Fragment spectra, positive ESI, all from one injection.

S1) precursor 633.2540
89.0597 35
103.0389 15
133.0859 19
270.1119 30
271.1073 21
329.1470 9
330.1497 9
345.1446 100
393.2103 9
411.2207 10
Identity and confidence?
Fragments with one fitting formula: 133.0859 C6H13O3+, 103.0389 C4H7O3+, 89.0597 C4H9O2+. Formula: undetermined. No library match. tR 250 s.

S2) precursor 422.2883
145.1011 16 C11H13+
229.1589 13 C16H21O+
305.2256 14 C23H29+
323.2365 38 C23H31O+ loss of CH9NO4
333.2209 16 C24H29O+ loss of H11NO4
341.2476 42 C23H33O2+ loss of CH7NO3
351.2318 40 C24H31O2+ loss of H9NO3
369.2423 42 C24H33O3+ loss of 2 H2O + NH3
387.2530 100 C24H35O4+ loss of H2O + NH3
405.2635 20 C24H37O5+ loss of NH3
Annotation?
[M+NH4]+ of C24H36O5; a weak lead is 3a-7,12-diketo-cholanic-acid, CC(CCC(=O)O)C1CCC2C3C(=O)CC4CC(O)CCC4(C)C3CC(=O)C12C or something close to it. Likely class: Steroids and steroid derivatives. Confidence 0.64. tR 250 s.
Structure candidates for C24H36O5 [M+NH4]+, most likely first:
- 3a-7,12-diketo-cholanic-acid, CC(CCC(=O)O)C1CCC2C3C(=O)CC4CC(O)CCC4(C)C3CC(=O)C12C, p=0.34
- 3alpha-Hydroxy-1,7-dioxo-5beta-cholan-24-oic Acid, CC(CCC(=O)O)C1CCC2C3C(=O)CC4CC(O)CC(=O)C4(C)C3CCC12C, p=0.05
- CC(CCC(=O)O)C1CCC2C3CC(=O)C4CC(=O)CCC4(C)C3CC(O)C12C, p=0.03
- something else, p=0.58

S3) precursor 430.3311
81.0700 1 C6H9+
100.0756 5 C5H10NO+
128.0705 11 C6H10NO2+
140.1070 2 C8H14NO+
161.1325 3 C12H17+
251.1792 2
255.2105 2 C19H27+
273.2209 3 C19H29O+
291.1945 1 C18H27O3+
430.3315 100 C27H44NO3+ precursor
Best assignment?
Likely formula C27H43NO3 ([M+H]+, ion C27H44NO3+). Confidence 0.87. tR 251 s.

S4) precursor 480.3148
73.0286 17 C3H5O2+
89.0597 40
133.0859 20
335.2366 15 C24H31O+
380.3313 21 C27H42N+ loss of H4O4S
381.3346 52 C24H45O3+ loss of C3HNOS
382.3460 100 C27H44N+ loss of H2O4S
399.3452 21
400.3558 33 C27H46NO+ loss of SO3
480.3133 93 C27H46NO4S+ precursor
Identity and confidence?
Best ion formula, uncertain: C27H46NO4S+. Confidence 0.63. tR 251 s.

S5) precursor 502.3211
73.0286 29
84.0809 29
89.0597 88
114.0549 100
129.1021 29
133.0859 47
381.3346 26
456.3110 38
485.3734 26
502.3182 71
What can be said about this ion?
Fragments with one fitting formula: 133.0859 C6H13O3+, 129.1021 C6H13N2O+, 114.0549 C5H8NO2+, 89.0597 C4H9O2+, 84.0809 C5H10N+, 73.0286 C3H5O2+. Formula: undetermined. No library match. tR 251 s.

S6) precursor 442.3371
57.0339 6 C3H5O+
59.0496 100 C3H7O+
70.0654 3
115.0753 3
117.0909 39 C6H13O2+
138.0912 4
175.1328 13 C9H19O3+
233.1745 4
301.1539 3
305.1488 5
What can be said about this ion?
[M+NH4]+ of C21H44O8, probably PPG (7), CC(O)COC(C)COC(C)COC(C)COC(C)COC(C)COC(C)CO. Likely class: Organooxygen compounds. Confidence 0.86. tR 252 s.
Structure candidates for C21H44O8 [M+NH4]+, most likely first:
- PPG (7), CC(O)COC(C)COC(C)COC(C)COC(C)COC(C)COC(C)CO, p=0.86
- CC(O)COCC(C)OCC(C)OCC(C)OCC(C)OCC(C)OCC(C)O, p=0.03
- something else, p=0.11

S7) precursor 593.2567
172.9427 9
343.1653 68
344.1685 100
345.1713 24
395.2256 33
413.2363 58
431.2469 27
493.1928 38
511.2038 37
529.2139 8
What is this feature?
Formula: undetermined. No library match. tR 252 s.

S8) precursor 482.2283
89.0597 17
133.0859 9
271.1438 12 C16H19N2O2+
299.1384 14 C17H19N2O3+
330.1571 17 C18H22N2O4+•
331.1646 18 C18H23N2O4+
353.2478 8
358.1525 62 C19H22N2O5+•
359.1602 100 C19H23N2O5+
482.2281 14 C26H32N3O6+ precursor
What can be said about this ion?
Likely formula C26H31N3O6 ([M+H]+, ion C26H32N3O6+). Likely class: Tetrapyrroles and derivatives. Confidence 0.75. tR 253 s.

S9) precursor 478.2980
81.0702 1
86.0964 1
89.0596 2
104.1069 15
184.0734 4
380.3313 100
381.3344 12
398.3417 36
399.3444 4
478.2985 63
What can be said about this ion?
Composition C21H45NNaO9+; not identified further. Another ion of the same compound would help confirm this. Some main peaks are unassigned, so the spectrum may be mixed. tR 253 s.

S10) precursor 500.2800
73.0286 48 C3H5O2+
80.0546 26
87.0441 20 C4H7O2+
89.0597 100
102.0676 20
133.0859 52
345.1445 39
363.1549 26
380.3312 50
500.2802 93 C27H43NNaO4S+ precursor
Identity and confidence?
Likely formula C27H43NO4S ([M+Na]+, ion C27H43NNaO4S+). Another ion of the same compound would help confirm this. Confidence 0.71. tR 253 s.

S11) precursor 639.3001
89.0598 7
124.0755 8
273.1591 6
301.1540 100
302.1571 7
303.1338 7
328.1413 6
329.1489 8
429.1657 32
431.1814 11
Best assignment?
Fragments with one fitting formula: 124.0755 C7H10NO+, 89.0598 C4H9O2+. Formula: undetermined. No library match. tR 254 s.

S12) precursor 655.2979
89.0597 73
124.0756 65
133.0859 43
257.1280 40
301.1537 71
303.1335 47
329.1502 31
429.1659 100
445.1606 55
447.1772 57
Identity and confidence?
Fragments with one fitting formula: 133.0859 C6H13O3+, 124.0756 C7H10NO+, 89.0597 C4H9O2+. Formula: undetermined. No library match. tR 254 s.

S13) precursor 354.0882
106.0651 4 C7H8N+
119.0603 100 C7H7N2+ (piece *c1nc2ccccc2[nH]1)
136.0756 3
204.0630 6 C9H9F3NO+ (piece *Cc1nccc(OCC(F)(F)F)c1C)
205.0707 5
222.0736 4
236.0351 81
320.0999 4 C16H13F3N3O+ loss of H2S
321.1079 25 C16H14F3N3O+•
354.0884 98 C16H15F3N3OS+ precursor
Best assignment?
[M+H]+ of C16H14F3N3OS, probably Cc1c(OCC(F)(F)F)ccnc1CSc1nc2ccccc2[nH]1. Likely class: Benzimidazoles. Confidence 0.82. tR 254 s.
Structure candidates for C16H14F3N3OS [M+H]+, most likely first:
- Cc1c(OCC(F)(F)F)ccnc1CSc1nc2ccccc2[nH]1, p=0.82
- something else, p=0.18

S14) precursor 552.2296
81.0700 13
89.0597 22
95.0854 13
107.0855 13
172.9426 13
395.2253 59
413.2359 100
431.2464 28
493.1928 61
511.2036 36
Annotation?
Fragments with one fitting formula: 107.0855 C8H11+, 95.0854 C7H11+, 89.0597 C4H9O2+, 81.0700 C6H9+. Formula: undetermined. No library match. tR 255 s.

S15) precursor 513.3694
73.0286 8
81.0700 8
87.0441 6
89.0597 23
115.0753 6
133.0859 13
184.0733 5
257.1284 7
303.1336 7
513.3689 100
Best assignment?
Fragments with one fitting formula: 133.0859 C6H13O3+, 115.0753 C6H11O2+, 89.0597 C4H9O2+, 87.0441 C4H7O2+, 81.0700 C6H9+, 73.0286 C3H5O2+. Formula: undetermined. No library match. tR 255 s.

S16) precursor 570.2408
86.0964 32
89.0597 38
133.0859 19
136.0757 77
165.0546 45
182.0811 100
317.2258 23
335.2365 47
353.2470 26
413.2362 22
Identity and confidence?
Fragments with one fitting formula: 136.0757 C8H10NO+, 133.0859 C6H13O3+, 89.0597 C4H9O2+, 86.0964 C5H12N+. Formula: undetermined. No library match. tR 256 s.

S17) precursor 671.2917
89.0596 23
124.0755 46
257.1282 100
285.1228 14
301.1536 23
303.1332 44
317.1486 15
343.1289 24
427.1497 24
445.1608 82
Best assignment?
Fragments with one fitting formula: 89.0596 C4H9O2+. Formula: undetermined. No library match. tR 256 s.

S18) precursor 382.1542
69.0701 3
81.0700 3
95.0856 2
124.0757 3
182.0495 59 C6H8N5S+
194.0495 30 C7H8N5S+
250.1119 100 C11H16N5S+ (piece *n1cnc2c(NCC=C(C)C)nc(SC)nc21)
251.1148 4
260.1279 3
382.1546 38 C16H24N5O4S+ precursor
Annotation?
[M+H]+ of C16H23N5O4S, probably CSc1nc(NCC=C(C)C)c2ncn(C3OC(CO)C(O)C3O)c2n1. Likely class: Purine nucleosides. Confidence 0.74. tR 256 s.
Structure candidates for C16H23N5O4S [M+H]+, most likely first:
- CSc1nc(NCC=C(C)C)c2ncn(C3OC(CO)C(O)C3O)c2n1, p=0.74
- something else, p=0.26

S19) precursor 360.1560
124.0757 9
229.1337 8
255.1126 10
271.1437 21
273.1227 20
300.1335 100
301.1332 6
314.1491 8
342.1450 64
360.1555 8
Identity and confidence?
Neutral losses: H2O to 342.1450. Fragments with one fitting formula: 124.0757 C7H10NO+. Ranked ion formulas (unconfirmed): C18H22N3O5+ 0.47. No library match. tR 256 s.

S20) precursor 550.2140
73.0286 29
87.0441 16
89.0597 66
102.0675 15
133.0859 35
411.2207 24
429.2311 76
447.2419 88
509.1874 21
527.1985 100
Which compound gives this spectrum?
Best ion formula, uncertain: C27H33N3NaO8+. Another ion of the same compound would help confirm this. tR 258 s.

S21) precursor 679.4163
84.0808 21 C5H10N+
110.0600 27 C6H8NO+
128.0706 100 C6H10NO2+
130.0862 15 C6H12NO2+
147.1169 16 C11H15+
192.1018 75 C11H14NO2+
225.1236 24 C11H17N2O3+
301.1537 20 C17H21N2O3+
595.3743 31 C35H51N2O6+ loss of CH8O4
679.4164 17 C36H59N2O10+ precursor
What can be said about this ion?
Best ion formula, uncertain: C36H59N2O10+. Confidence 0.54. tR 258 s.

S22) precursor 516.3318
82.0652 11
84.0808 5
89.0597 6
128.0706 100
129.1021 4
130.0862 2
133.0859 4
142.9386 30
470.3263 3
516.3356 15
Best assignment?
Ranked ion formulas (unconfirmed): C30H46NO6+ 0.67. Under C30H46NO6+: assigned ions: 128.0706 C6H10NO2+, 84.0808 C5H10N+, 82.0652 C5H8N+. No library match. tR 258 s.

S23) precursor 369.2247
67.0546 9 C5H7+
69.0702 15 C5H9+
81.0700 14 C6H9+
83.0857 10 C6H11+
93.0699 9 C7H9+
95.0855 14 C7H11+
109.1013 9 C8H13+
121.1011 8
277.2159 45 C18H29O2+ loss of H5NaO4
369.2245 100 C18H34NaO6+ precursor
What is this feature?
Likely formula C18H34O6 ([M+Na]+, ion C18H34NaO6+). Confidence 0.86. tR 259 s.

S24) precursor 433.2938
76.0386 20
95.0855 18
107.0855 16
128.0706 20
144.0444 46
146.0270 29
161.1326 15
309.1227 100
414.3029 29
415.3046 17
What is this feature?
Best ion formula, uncertain: C26H41O5+. tR 259 s.

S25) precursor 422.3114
67.0545 46 C5H7+
81.0700 71 C6H9+
97.1011 37 C7H13+
99.0804 40 C6H11O+
123.1167 43 C9H15+
125.0960 53 C8H13O+
173.1173 54 C9H17O3+
189.1120 57 C9H17O4+
195.1378 48 C12H19O2+
277.2157 100 C18H29O2+
Which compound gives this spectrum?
Likely the lipid MG 18:1;O3 (C21H40O7, [M+NH4]+). Confidence 0.84. tR 259 s.

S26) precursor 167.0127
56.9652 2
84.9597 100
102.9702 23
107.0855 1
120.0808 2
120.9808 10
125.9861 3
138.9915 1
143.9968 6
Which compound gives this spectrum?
Reads as inorganic or metal-containing ion. Confidence 0.80. tR 260 s.

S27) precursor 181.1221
56.9652 5
81.0700 6 C6H9+
93.0698 6 C7H9+ loss of C4H8O2
95.0855 8 C7H11+ loss of C4H6O2
107.0855 13 C8H11+ loss of C3H6O2
121.1011 13
135.1167 23 C10H15+ loss of CH2O2
145.1011 6 C11H13+ loss of 2 H2O
163.1117 19 C11H15O+ loss of H2O
181.1222 100 C11H17O2+ precursor
What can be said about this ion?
[M+H]+ of C11H16O2; a weak lead is Dihydroactinidiolide, CC1(C)CCCC2(C)OC(=O)C=C12 or something close to it. Confidence 0.61. tR 261 s.
Structure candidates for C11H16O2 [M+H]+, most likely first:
- Dihydroactinidiolide, CC1(C)CCCC2(C)OC(=O)C=C12, p=0.48
- something else, p=0.52

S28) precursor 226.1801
81.0701 56 C6H9+
83.0857 37 C6H11+
93.0699 29 C7H9+
95.0855 44 C7H11+
107.0855 42 C8H11+
121.1012 32
163.1482 27 C12H19+ loss of CH5NO2
180.1747 62 C12H22N+ loss of CH2O2
184.9693 48
226.1803 100 C13H24NO2+ precursor
Identity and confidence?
Composition C13H24NO2+; not identified further. This scan alone may not settle the call. Confidence 0.97. tR 262 s.

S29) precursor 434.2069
81.0700 16 C6H9+
89.0597 19
95.0854 16 C7H11+
107.0856 13 C8H11+
109.1011 17 C8H13+
144.0444 15 C9H6NO+
302.1619 52 C17H22N2O3+•
309.1227 100 C18H17N2O3+
310.1289 28
434.2077 28 C25H28N3O4+ precursor
What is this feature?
Likely formula C25H27N3O4 ([M+H]+, ion C25H28N3O4+). This scan alone may not settle the call. Confidence 0.70. tR 262 s.

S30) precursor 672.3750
89.0597 7
166.0865 6 C9H12NO2+
257.1285 6 C15H17N2O2+
259.1438 19 C15H19N2O2+
364.2023 16 C22H26N3O2+
381.1809 9 C22H25N2O4+
422.2072 5 C24H28N3O4+
424.2232 100 C24H30N3O4+
425.2301 52
672.3757 42 C38H50N5O6+ precursor
Best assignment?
Best ion formula, uncertain: C38H50N5O6+. Confidence 0.70. tR 264 s.

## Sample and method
Species: Homo sapiens
Instrument: Q Exactive
Study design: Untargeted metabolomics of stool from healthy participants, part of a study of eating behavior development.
Extract: ethanol-water (9:1)
Clinical group: healthy
Method: C18 RP-UHPLC, Q Exactive, positive mode
Material: stool
Dataset: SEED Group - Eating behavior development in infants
